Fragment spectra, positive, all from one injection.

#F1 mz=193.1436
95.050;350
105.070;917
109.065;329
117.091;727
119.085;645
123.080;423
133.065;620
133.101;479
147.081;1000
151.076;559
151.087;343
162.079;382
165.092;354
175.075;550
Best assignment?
C9H21O4+; most likely C9H20O4 as [M+H]+. No structure assigned. Observed at 3.5 min.

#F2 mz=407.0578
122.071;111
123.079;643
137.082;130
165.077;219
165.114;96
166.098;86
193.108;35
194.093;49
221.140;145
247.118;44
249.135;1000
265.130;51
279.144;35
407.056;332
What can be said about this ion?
Low-mass fragments fit 166.098 C8H12N3O+, 165.114 C8H13N4+, 137.082 C6H9N4+, 122.071 C6H8N3+. Formula: undetermined. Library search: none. Observed at 3.1 min.

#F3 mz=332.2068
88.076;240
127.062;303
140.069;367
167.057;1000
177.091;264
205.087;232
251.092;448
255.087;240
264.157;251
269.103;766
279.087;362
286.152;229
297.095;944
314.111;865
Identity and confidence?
Low-mass fragments fit 167.057 C6H7N4O2+, 88.076 C4H10NO+. Formula: undetermined. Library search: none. Observed at 3.3 min.

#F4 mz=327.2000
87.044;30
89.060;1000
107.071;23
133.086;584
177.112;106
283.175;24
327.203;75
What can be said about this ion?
[M+H]+ of C14H30O8; a weak lead is heptaethylene glycol, OCCOCCOCCOCCOCCOCCOCCO or something close to it. Observed at 3.2 min.
Annotated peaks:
89.060: C4H9O2+
133.086: C6H13O3+
177.112: C8H17O4+
327.203: C14H31O8+ precursor
Chance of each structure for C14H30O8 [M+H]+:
heptaethylene glycol, OCCOCCOCCOCCOCCOCCOCCO (0.14)
not listed (0.86)

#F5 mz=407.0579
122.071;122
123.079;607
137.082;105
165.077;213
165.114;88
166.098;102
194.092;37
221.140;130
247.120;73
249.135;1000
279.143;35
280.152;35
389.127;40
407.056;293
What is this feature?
Low-mass fragments fit 166.098 C8H12N3O+, 165.114 C8H13N4+, 137.082 C6H9N4+, 122.071 C6H8N3+. Formula: undetermined. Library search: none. Observed at 3.4 min.

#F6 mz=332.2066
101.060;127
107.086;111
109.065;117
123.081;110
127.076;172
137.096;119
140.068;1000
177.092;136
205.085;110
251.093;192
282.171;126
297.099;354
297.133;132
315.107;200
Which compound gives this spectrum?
Ion formula probably C16H30NO6+. This scan alone may not settle the call. Observed at 3.4 min.

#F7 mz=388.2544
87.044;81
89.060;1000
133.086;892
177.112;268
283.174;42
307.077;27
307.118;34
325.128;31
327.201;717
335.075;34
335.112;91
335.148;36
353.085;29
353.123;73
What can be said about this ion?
Likely Octaethylene glycol, OCCOCCOCCOCCOCCOCCOCCOCCO (C16H34O9, [M+NH4]+). Observed at 3.3 min.
Annotated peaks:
87.044: C4H7O2+
89.060: C4H9O2+ (*CCOCCO)
133.086: C6H13O3+ (*CCOCCOCCO)
177.112: C8H17O4+ (*CCOCCOCCOCCO)
327.201: C14H31O8+ (*OCCOCCOCCOCCOCCOCCOCCO)
Chance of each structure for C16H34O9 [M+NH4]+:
Octaethylene glycol, OCCOCCOCCOCCOCCOCCOCCOCCO (0.87)
not listed (0.13)

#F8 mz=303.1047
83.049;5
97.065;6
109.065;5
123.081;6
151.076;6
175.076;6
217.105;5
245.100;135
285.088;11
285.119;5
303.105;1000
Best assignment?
Ion formula probably C11H20NaO8+. This scan alone may not settle the call. Observed at 3.4 min.
Annotated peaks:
97.065: C6H9O+
123.081: C8H11O+
151.076: C9H11O2+
245.100: C9H18NaO6+ (C2H2O2 lost)
303.105: C11H20NaO8+ precursor

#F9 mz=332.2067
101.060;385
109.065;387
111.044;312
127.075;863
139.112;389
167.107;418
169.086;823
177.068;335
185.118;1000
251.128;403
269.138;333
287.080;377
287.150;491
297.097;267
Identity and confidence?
C16H30NO6+; most likely C16H26O6 as [M+NH4]+. No structure assigned. Observed at 3.5 min.
Annotated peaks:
101.060: C5H9O2+
109.065: C7H9O+
111.044: C6H7O2+
127.075: C7H11O2+
139.112: C9H15O+
167.107: C10H15O2+
169.086: C9H13O3+
185.118: C10H17O3+
251.128: C14H19O4+ (C2H11NO2 lost)
269.138: C14H21O5+ (C2H9NO lost)
287.150: C14H23O6+ (C2H7N lost)

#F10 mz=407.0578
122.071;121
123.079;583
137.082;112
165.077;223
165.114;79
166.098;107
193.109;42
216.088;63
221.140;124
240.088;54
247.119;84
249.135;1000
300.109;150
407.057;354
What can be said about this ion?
Low-mass fragments fit 166.098 C8H12N3O+, 165.114 C8H13N4+, 137.082 C6H9N4+, 122.071 C6H8N3+. Formula: undetermined. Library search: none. Observed at 3.5 min.

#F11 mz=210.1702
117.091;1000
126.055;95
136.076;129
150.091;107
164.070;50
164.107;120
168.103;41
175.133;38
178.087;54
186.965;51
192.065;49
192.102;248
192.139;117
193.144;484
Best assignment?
C9H24NO4+; most likely C9H20O4 as [M+NH4]+. No structure assigned. This scan alone may not settle the call. Observed at 3.5 min.
Annotated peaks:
117.091: C6H13O2+ (C3H11NO2 lost)
193.144: C9H21O4+ (NH3 lost)

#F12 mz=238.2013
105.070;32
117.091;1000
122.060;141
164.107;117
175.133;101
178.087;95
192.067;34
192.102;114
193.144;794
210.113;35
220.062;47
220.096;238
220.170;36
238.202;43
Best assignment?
C11H28NO4+; most likely C11H24O4 as [M+NH4]+. No structure assigned. Observed at 3.4 min.
Annotated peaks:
117.091: C6H13O2+
175.133: C9H19O3+ (C2H9NO lost)
193.144: C9H21O4+ (C2H7N lost)
238.202: C11H28NO4+ precursor

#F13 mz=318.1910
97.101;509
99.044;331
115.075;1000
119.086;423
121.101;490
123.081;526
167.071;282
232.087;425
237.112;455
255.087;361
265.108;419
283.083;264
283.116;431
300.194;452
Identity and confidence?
Ion formula probably C15H28NO6+. This scan alone may not settle the call. Observed at 3.5 min.
Annotated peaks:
97.101: C7H13+
99.044: C5H7O2+
115.075: C6H11O2+
119.086: C9H11+
121.101: C9H13+
123.081: C8H11O+
167.071: C9H11O3+
237.112: C13H17O4+ (C2H11NO2 lost)

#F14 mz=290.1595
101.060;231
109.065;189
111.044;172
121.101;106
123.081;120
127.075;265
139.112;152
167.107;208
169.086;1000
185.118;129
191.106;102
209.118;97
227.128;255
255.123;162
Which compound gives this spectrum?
C13H24NO6+; most likely C13H20O6 as [M+NH4]+. No structure assigned. Observed at 3.5 min.
Annotated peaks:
101.060: C5H9O2+
109.065: C7H9O+
111.044: C6H7O2+
121.101: C9H13+
123.081: C8H11O+
127.075: C7H11O2+
139.112: C9H15O+
167.107: C10H15O2+
169.086: C9H13O3+
185.118: C10H17O3+
209.118: C12H17O3+ (CH7NO3 lost)
227.128: C12H19O4+ (CH5NO2 lost)
255.123: C13H19O5+ (H2O + NH3 lost)

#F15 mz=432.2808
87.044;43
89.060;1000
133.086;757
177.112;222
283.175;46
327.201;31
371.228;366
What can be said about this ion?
Likely Nonaethylene glycol, OCCOCCOCCOCCOCCOCCOCCOCCOCCO (C18H38O10, [M+NH4]+). Observed at 3.6 min.
Annotated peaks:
87.044: C4H7O2+
89.060: C4H9O2+ (*CCOCCO)
133.086: C6H13O3+ (*CCOCCOCCO)
177.112: C8H17O4+ (*CCOCCOCCOCCO)
283.175: C12H27O7+ (*OCCOCCOCCOCCOCCOCCO)
371.228: C16H35O9+ (*OCCOCCOCCOCCOCCOCCOCCOCCO)
Chance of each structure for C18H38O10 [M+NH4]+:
Nonaethylene glycol, OCCOCCOCCOCCOCCOCCOCCOCCOCCO (0.87)
not listed (0.13)

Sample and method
Sample origin: Pseudo-nitzschia multiseries
Mass spectrometer: Q-Exactive
Study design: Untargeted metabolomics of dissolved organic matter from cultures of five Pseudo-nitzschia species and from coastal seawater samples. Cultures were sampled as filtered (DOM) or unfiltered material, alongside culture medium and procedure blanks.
Material: culture dissolved organic matter
Extract: filtered (DOM)
Study: Pseudonitzschia Metabolomes
Repository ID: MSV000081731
